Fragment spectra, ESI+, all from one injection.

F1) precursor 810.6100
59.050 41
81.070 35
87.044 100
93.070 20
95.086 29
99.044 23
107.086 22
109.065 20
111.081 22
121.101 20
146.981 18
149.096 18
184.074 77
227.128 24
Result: Low-mass fragments fit 111.081 C7H11O+, 109.065 C7H9O+, 107.086 C8H11+, 99.044 C5H7O2+, 95.086 C7H11+, 93.070 C7H9+, 87.044 C4H7O2+, 81.070 C6H9+, 59.050 C3H7O+. Eluted at 7.0 min.

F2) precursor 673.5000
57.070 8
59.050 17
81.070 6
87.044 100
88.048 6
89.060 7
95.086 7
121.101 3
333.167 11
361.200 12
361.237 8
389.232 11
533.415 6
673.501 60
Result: Low-mass fragments fit 95.086 C7H11+, 89.060 C4H9O2+, 87.044 C4H7O2+, 81.070 C6H9+, 59.050 C3H7O+, 57.070 C4H9+. Candidate ion formulas, none certain: C36H69N2O9+ 0.15. Eluted at 7.0 min.

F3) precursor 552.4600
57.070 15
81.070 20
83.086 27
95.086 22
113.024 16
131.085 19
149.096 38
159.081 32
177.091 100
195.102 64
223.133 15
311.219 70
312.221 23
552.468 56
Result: Low-mass fragments fit 131.085 C10H11+, 113.024 C5H5O3+, 95.086 C7H11+, 83.086 C6H11+, 81.070 C6H9+, 57.070 C4H9+. Eluted at 7.0 min.

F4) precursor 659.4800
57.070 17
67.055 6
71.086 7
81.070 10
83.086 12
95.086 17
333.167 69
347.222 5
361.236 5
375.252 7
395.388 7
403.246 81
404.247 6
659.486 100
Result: Low-mass fragments fit 95.086 C7H11+, 83.086 C6H11+, 81.070 C6H9+, 71.086 C5H11+, 67.055 C5H7+, 57.070 C4H9+. Eluted at 7.0 min.

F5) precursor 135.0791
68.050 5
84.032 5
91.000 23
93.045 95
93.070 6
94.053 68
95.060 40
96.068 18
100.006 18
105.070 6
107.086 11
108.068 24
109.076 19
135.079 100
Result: Precursor loses HCN to 108.068. Low-mass fragments fit 107.086 C8H11+, 105.070 C8H9+, 95.060 C5H7N2+, 93.070 C7H9+, 93.045 C5H5N2+, 68.050 C4H6N+. Eluted at 7.0 min.

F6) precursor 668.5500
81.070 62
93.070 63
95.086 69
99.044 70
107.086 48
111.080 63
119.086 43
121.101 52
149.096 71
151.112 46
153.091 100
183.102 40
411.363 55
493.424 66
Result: Low-mass fragments fit 151.112 C10H15O+, 119.086 C9H11+, 111.080 C7H11O+, 107.086 C8H11+, 99.044 C5H7O2+, 95.086 C7H11+, 93.070 C7H9+, 81.070 C6H9+. Eluted at 7.0 min.

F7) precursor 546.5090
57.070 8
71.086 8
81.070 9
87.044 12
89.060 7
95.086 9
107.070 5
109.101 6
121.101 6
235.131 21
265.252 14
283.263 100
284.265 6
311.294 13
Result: Candidate ion formulas, none certain: C32H68NO5+ 0.66. If right, neutral C32H64O5, [M+NH4]+. Under C32H68NO5+: fragments: 283.263 C18H35O2+, 265.252 C18H33O+, 109.101 C8H13+, 107.070 C4H11O3+, 95.086 C7H11+, 87.044 C4H7O2+, 81.070 C6H9+, 71.086 C5H11+, 57.070 C4H9+. Eluted at 7.0 min.

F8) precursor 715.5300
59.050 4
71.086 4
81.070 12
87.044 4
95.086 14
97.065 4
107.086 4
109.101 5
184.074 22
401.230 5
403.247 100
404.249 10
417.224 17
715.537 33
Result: Low-mass fragments fit 95.086 C7H11+, 81.070 C6H9+. Eluted at 7.0 min.

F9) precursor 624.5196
125.096 25
133.101 15
139.112 14 C9H15O+
145.101 12 C11H13+
149.096 26
151.112 28 C10H15O+
153.091 20 C9H13O2+
167.107 60 C10H15O2+
183.102 14 C10H15O3+
195.102 100 C11H15O3+
213.112 12 C11H17O4+
259.169 15 C17H23O2+
277.180 29 C17H25O3+
295.190 26 C17H27O4+
Result: Best ion formula, uncertain: C37H70NO6+. Eluted at 7.0 min.

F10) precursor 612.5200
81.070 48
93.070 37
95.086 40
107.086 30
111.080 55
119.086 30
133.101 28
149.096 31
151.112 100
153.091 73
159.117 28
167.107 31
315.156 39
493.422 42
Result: Candidate ion formulas, none certain: C36H70NO6+ 0.82. If right, neutral C36H66O6, [M+NH4]+. Under C36H70NO6+: assigned ions: 167.107 C10H15O2+, 159.117 C12H15+, 153.091 C9H13O2+, 151.112 C10H15O+, 119.086 C9H11+, 111.080 C7H11O+, 107.086 C8H11+, 95.086 C7H11+, 93.070 C7H9+, 81.070 C6H9+. Eluted at 7.1 min.

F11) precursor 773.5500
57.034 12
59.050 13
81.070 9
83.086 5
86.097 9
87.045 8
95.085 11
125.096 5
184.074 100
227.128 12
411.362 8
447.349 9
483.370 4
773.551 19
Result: Low-mass fragments fit 95.085 C7H11+, 87.045 C4H7O2+, 86.097 C5H12N+, 81.070 C6H9+, 59.050 C3H7O+, 57.034 C3H5O+. Eluted at 7.1 min.

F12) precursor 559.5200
57.070 8 C4H9+
71.086 4 C5H11+
85.101 4 C6H13+
89.060 23
93.070 4 C7H9+
95.085 3 C7H11+
97.065 2 C6H9O+
133.086 4
151.096 14
219.136 3 C12H20NaO2+
251.237 12 C17H31O+
291.251 3
303.192 5
559.518 100 precursor
Result: Best ion formula, uncertain: C34H68N2NaO2+. Another ion of the same compound would help confirm this. Eluted at 7.1 min.

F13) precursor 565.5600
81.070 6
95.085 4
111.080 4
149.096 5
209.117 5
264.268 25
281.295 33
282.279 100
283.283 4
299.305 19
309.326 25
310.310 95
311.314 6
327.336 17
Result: Low-mass fragments fit 81.070 C6H9+. Eluted at 7.1 min.

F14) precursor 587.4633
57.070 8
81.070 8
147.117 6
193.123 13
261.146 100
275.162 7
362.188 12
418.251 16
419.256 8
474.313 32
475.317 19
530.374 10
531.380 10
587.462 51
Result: Low-mass fragments fit 147.117 C11H15+, 81.070 C6H9+, 57.070 C4H9+. Eluted at 7.1 min.

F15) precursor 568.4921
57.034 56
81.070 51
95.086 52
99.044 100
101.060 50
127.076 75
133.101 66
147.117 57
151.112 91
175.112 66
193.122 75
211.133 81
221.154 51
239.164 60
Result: Candidate ion formulas, none certain: C34H66NO5+ 0.81. If right, neutral C34H62O5, [M+NH4]+. Under C34H66NO5+: fragments: 239.164 C14H23O3+, 221.154 C14H21O2+, 211.133 C12H19O3+, 193.122 C12H17O2+, 175.112 C12H15O+, 151.112 C10H15O+, 147.117 C11H15+, 127.076 C7H11O2+, 101.060 C5H9O2+, 99.044 C5H7O2+, 95.086 C7H11+, 81.070 C6H9+, 57.034 C3H5O+. Eluted at 7.1 min.

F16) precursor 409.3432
57.070 9 C4H9+
69.070 10 C5H9+
71.086 6 C5H11+
81.070 16 C6H9+
83.086 13 C6H11+
95.086 13 C7H11+
97.101 8 C7H13+
109.102 7 C8H13+
135.117 5 C10H15+
137.132 8 C10H17+
173.096 7
227.143 17
269.190 4
409.346 100 precursor
Result: Likely formula C27H46O ([M+Na]+, ion C27H46NaO+). Another ion of the same compound would help confirm this. Eluted at 7.1 min.

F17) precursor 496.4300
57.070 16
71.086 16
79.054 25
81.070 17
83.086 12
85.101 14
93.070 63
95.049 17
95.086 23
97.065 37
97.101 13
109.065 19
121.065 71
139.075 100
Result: Low-mass fragments fit 121.065 C8H9O+, 109.065 C7H9O+, 97.101 C7H13+, 97.065 C6H9O+, 95.086 C7H11+, 95.049 C6H7O+, 93.070 C7H9+, 85.101 C6H13+, 83.086 C6H11+, 81.070 C6H9+, 79.054 C6H7+, 71.086 C5H11+, 57.070 C4H9+. Eluted at 7.1 min.

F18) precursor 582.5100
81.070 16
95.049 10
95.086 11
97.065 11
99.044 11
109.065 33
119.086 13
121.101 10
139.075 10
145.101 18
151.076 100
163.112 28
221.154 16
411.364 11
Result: Candidate ion formulas, none certain: C35H68NO5+ 0.86. If right, neutral C35H64O5, [M+NH4]+. Under C35H68NO5+: assigned ions: 221.154 C14H21O2+, 163.112 C11H15O+, 151.076 C9H11O2+, 145.101 C11H13+, 139.075 C8H11O2+, 119.086 C9H11+, 109.065 C7H9O+, 99.044 C5H7O2+, 97.065 C6H9O+, 95.086 C7H11+, 95.049 C6H7O+, 81.070 C6H9+. Eluted at 7.1 min.

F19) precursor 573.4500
81.070 6 C6H9+
85.065 5 C5H9O+
101.060 6 C5H9O2+
133.101 4
135.117 2
151.112 3
159.117 4 C12H15+
193.123 10 C12H17O2+
194.126 5
195.137 5 C12H19O2+
233.115 100 C12H18NaO3+
234.118 5
261.146 69 C14H22NaO3+
573.448 55 precursor
Result: Best ion formula, uncertain: C34H62NaO5+. Another ion of the same compound would help confirm this. Eluted at 7.1 min.

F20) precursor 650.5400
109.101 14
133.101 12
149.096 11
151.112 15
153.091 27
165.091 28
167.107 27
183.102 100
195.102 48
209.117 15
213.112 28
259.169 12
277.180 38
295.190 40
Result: Low-mass fragments fit 151.112 C10H15O+, 109.101 C8H13+. Candidate ion formulas, none certain: C36H76NO6S+ 0.08. Eluted at 7.1 min.

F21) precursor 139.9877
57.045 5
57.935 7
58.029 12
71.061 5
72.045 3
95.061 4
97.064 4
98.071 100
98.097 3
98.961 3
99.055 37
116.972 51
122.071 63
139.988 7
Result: Likely inorganic or metal-containing ion. This scan alone may not settle the call. Eluted at 7.1 min.

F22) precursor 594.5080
81.070 22 C6H9+
85.065 25 C5H9O+
99.044 100 C5H7O2+
101.060 30 C5H9O2+
113.060 29 C6H9O2+
133.101 47
151.112 21 C10H15O+
175.112 57 C12H15O+
193.122 94 C12H17O2+
211.133 98 C12H19O3+
264.268 45 C18H34N+
310.309 82
311.312 27
327.337 20
Result: Best ion formula, uncertain: C36H68NO5+. This scan alone may not settle the call. Eluted at 7.1 min.

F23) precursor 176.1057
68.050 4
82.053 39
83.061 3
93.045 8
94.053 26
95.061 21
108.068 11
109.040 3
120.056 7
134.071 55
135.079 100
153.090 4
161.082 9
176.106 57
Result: Low-mass fragments fit 161.082 C8H9N4+, 134.071 C7H8N3+, 120.056 C6H6N3+. Eluted at 7.2 min.

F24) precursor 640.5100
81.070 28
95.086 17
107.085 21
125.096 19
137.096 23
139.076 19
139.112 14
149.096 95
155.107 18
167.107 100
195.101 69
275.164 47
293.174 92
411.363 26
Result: Low-mass fragments fit 155.107 C9H15O2+, 137.096 C9H13O+, 107.085 C8H11+, 95.086 C7H11+, 81.070 C6H9+. Eluted at 7.2 min.

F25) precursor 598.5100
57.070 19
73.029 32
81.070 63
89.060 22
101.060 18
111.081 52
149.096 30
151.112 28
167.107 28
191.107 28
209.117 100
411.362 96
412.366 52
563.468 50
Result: Low-mass fragments fit 151.112 C10H15O+, 111.081 C7H11O+, 101.060 C5H9O2+, 89.060 C4H9O2+, 81.070 C6H9+, 73.029 C3H5O2+, 57.070 C4H9+. Often a marker: 89.060 (polyethylene glycol unit); isomers are possible. Eluted at 7.2 min.

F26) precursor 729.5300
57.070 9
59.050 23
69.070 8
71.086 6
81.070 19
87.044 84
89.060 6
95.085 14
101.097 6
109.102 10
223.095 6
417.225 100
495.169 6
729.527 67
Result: Low-mass fragments fit 109.102 C8H13+, 95.085 C7H11+, 89.060 C4H9O2+, 87.044 C4H7O2+, 81.070 C6H9+, 71.086 C5H11+, 69.070 C5H9+, 59.050 C3H7O+, 57.070 C4H9+. Eluted at 7.2 min.

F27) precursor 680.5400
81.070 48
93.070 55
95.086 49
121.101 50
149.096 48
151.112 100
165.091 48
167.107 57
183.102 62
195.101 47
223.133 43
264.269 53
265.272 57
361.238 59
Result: Low-mass fragments fit 151.112 C10H15O+, 95.086 C7H11+, 93.070 C7H9+, 81.070 C6H9+. Candidate ion formulas, none certain: C35H74N3O9+ 0.16. Eluted at 7.2 min.

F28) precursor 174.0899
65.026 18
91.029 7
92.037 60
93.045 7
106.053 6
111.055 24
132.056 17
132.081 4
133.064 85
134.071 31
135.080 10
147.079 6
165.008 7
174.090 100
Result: Low-mass fragments fit 134.071 C7H8N3+, 132.081 C9H10N+, 132.056 C7H6N3+. Eluted at 7.2 min.

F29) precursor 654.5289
81.070 72 C6H9+
93.070 42 C7H9+
95.086 66 C7H11+
99.044 45 C5H7O2+
109.101 39 C8H13+
111.081 65 C7H11O+
119.086 42 C9H11+
137.096 100 C9H13O+
149.096 58
151.112 58 C10H15O+
167.107 51 C10H15O2+
183.102 50 C10H15O3+
293.174 79 C17H25O4+
399.273 59 C22H39O6+
Result: Likely formula C38H68O7 ([M+NH4]+, ion C38H72NO7+). Eluted at 7.2 min.

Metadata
Source: Homo sapiens
Acquired on: Q Exactive
Sample: clinical group: healthy; material: vagina; method: C18 positive ESI, Q Exactive; extract: ethanol-water (9:1)
Dataset: Amerindians UrbanizationGradient
Accession: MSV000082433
